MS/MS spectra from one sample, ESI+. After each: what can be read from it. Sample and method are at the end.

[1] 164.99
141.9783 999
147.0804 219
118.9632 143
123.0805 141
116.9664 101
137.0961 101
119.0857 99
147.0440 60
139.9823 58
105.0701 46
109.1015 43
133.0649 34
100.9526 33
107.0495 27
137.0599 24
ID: No annotation. Elutes at 1.2 min.

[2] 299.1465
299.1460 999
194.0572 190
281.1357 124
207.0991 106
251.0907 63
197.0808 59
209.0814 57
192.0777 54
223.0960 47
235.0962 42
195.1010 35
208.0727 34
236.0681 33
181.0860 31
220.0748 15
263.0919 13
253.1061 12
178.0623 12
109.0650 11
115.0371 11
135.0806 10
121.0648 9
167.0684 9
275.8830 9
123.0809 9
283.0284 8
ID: Fragments with one fitting formula: 135.0806 C9H11O+, 109.0650 C7H9O+. Elutes at 1.3 min.

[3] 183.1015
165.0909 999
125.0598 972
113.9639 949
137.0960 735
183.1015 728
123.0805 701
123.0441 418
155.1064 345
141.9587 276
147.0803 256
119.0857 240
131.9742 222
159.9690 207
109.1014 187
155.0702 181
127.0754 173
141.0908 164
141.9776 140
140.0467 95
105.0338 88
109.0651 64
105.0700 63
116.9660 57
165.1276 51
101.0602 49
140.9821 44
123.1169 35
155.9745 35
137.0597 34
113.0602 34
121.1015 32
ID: Fragments with one fitting formula: 155.1064 C9H15O2+, 155.0702 C8H11O3+, 141.0908 C8H13O2+, 137.0960 C9H13O+, 127.0754 C7H11O2+, 125.0598 C7H9O2+, 123.0805 C8H11O+, 123.0441 C7H7O2+, 119.0857 C9H11+, 109.1014 C8H13+, 109.0651 C7H9O+, 105.0700 C8H9+. Elutes at 1.3 min.

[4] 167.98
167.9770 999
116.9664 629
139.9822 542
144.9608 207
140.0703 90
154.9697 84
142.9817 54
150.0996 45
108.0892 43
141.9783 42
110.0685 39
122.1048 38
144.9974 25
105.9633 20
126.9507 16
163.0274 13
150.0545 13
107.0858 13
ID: Likely inorganic or metal-containing ion. Confidence 0.80. Elutes at 1.2 min.

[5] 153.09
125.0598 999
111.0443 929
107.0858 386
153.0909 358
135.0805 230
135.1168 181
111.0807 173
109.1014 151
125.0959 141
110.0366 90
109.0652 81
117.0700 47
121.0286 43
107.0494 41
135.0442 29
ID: Fragments with one fitting formula: 135.0805 C9H11O+, 125.0959 C8H13O+, 125.0598 C7H9O2+, 111.0807 C7H11O+, 111.0443 C6H7O2+, 109.1014 C8H13+, 109.0652 C7H9O+, 107.0858 C8H11+. Elutes at 1.2 min.

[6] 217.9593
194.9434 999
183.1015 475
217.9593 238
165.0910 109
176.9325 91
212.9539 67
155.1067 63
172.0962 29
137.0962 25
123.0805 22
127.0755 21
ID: Likely salt cluster ion: C4H7NO3NaK2+. A better scan would help confirm this. Confidence 0.95. Elutes at 1.2 min.

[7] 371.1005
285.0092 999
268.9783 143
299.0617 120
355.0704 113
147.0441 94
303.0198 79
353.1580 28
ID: Likely siloxane background ion. Confidence 0.95. Elutes at 1.3 min.

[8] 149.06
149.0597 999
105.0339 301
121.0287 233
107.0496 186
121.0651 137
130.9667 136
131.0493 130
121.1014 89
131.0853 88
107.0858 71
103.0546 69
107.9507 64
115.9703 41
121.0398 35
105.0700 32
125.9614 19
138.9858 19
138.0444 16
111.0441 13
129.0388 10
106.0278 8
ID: Fragments with one fitting formula: 121.0651 C8H9O+, 107.0496 C7H7O+, 105.0700 C8H9+, 103.0546 C8H7+. Elutes at 1.2 min.

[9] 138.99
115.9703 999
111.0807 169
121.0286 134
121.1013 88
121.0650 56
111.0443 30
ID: No annotation. Elutes at 1.2 min.

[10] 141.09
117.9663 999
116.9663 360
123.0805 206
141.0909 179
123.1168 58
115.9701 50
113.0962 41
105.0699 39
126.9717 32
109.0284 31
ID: Fragments with one fitting formula: 123.0805 C8H11O+. Elutes at 1.3 min.

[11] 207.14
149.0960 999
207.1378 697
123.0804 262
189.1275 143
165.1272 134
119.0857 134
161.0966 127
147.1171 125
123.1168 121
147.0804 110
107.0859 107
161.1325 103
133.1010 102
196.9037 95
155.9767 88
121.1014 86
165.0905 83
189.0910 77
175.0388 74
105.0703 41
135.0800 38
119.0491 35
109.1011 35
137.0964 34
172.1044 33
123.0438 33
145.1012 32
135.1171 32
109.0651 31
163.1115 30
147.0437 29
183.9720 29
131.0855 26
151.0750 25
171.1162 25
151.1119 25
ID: Fragments with one fitting formula: 161.1325 C12H17+, 147.1171 C11H15+, 119.0857 C9H11+, 107.0859 C8H11+. Elutes at 1.2 min.

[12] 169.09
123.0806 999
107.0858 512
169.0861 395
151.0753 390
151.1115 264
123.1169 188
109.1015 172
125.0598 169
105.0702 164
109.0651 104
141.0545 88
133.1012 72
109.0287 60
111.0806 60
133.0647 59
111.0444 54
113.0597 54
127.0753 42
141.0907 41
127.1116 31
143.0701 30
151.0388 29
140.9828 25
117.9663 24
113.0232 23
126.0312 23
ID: No confident match or formula. Elutes at 1.3 min.

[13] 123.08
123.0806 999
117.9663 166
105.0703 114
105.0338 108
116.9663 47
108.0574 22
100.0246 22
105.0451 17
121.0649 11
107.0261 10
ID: Fragments with one fitting formula: 121.0649 C8H9O+, 105.0703 C8H9+. Elutes at 1.2 min.

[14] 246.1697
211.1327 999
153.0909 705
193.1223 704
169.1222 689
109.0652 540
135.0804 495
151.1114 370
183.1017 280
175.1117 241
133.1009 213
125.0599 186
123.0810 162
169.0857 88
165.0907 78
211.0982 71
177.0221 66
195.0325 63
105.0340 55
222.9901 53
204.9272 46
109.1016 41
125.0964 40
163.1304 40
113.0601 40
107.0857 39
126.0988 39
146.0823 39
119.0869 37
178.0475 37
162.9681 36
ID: Fragments with one fitting formula: 169.1222 C10H17O2+. Elutes at 1.3 min.

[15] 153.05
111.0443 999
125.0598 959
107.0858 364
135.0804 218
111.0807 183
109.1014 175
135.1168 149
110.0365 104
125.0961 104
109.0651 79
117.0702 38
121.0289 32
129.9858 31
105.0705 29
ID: No confident match or formula. Elutes at 1.3 min.

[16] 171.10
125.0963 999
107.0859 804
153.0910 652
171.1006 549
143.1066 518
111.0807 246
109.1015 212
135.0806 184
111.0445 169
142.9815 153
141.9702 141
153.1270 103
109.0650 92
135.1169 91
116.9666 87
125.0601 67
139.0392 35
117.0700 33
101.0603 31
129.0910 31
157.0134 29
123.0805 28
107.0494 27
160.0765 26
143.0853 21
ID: Fragments with one fitting formula: 143.1066 C8H15O2+, 125.0963 C8H13O+, 125.0601 C7H9O2+, 111.0807 C7H11O+, 111.0445 C6H7O2+, 109.1015 C8H13+, 109.0650 C7H9O+, 107.0859 C8H11+. Elutes at 1.2 min.

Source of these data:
Organisms in the study include: Homo sapiens, Felis catus
MS platform: qExactive
Sample: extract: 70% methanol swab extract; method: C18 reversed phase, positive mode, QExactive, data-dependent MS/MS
Dataset: Fermentation Festival Samples GNPS
Tags: Fermentation
MassIVE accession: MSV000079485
